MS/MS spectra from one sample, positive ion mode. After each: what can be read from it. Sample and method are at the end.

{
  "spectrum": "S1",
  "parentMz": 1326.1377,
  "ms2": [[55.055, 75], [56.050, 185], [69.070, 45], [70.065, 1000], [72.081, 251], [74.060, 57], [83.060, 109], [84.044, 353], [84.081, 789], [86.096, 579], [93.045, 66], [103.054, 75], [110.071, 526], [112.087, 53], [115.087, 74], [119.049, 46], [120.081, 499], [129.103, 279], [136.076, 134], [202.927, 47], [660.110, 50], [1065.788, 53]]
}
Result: Small ions: 136.076 C8H10NO+, 129.103 C6H13N2O+, 115.087 C5H11N2O+, 112.087 C5H10N3+, 110.071 C5H8N3+, 103.054 C8H7+, 93.045 C5H5N2+, 86.096 C5H12N+, 84.081 C5H10N+, 84.044 C4H6NO+, 83.060 C4H7N2+, 74.060 C3H8NO+, 72.081 C4H10N+, 70.065 C4H8N+, 56.050 C3H6N+, 55.055 C4H7+. Possible markers: 110.071 (histidine immonium), 86.096 (leucine or isoleucine immonium), 84.081 (lysine or pipecolate immonium). Retention time: 5.5 min.

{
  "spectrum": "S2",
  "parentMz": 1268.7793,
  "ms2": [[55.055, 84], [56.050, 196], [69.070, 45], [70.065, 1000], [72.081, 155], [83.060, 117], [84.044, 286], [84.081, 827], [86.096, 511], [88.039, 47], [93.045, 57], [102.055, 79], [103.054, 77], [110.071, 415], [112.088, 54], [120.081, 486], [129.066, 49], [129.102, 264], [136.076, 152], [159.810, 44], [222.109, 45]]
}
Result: Small ions: 129.102 C6H13N2O+, 110.071 C5H8N3+, 103.054 C8H7+, 102.055 C4H8NO2+, 93.045 C5H5N2+, 86.096 C5H12N+, 84.081 C5H10N+, 84.044 C4H6NO+, 83.060 C4H7N2+, 72.081 C4H10N+, 70.065 C4H8N+, 56.050 C3H6N+, 55.055 C4H7+. Possible markers: 110.071 (histidine immonium), 86.096 (leucine or isoleucine immonium), 84.081 (lysine or pipecolate immonium). Retention time: 5.5 min.

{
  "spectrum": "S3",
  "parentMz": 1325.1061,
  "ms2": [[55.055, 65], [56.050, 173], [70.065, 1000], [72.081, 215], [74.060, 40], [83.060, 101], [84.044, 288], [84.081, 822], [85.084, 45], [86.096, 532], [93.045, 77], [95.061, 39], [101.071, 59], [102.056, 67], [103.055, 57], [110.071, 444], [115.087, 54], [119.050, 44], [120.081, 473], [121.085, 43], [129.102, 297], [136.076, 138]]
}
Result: Small ions: 136.076 C8H10NO+, 129.102 C6H13N2O+, 115.087 C5H11N2O+, 110.071 C5H8N3+, 103.055 C8H7+, 101.071 C4H9N2O+, 93.045 C5H5N2+, 86.096 C5H12N+, 84.081 C5H10N+, 84.044 C4H6NO+, 83.060 C4H7N2+, 72.081 C4H10N+, 70.065 C4H8N+, 56.050 C3H6N+, 55.055 C4H7+. Possible markers: 110.071 (histidine immonium), 86.096 (leucine or isoleucine immonium), 84.081 (lysine or pipecolate immonium). Retention time: 5.5 min.

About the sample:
Species: Mus musculus
Instrument: Q Exactive
Sample metadata: extract: 70% methanol; material: blood serum
Study: BAAT knockout mouse metabolome
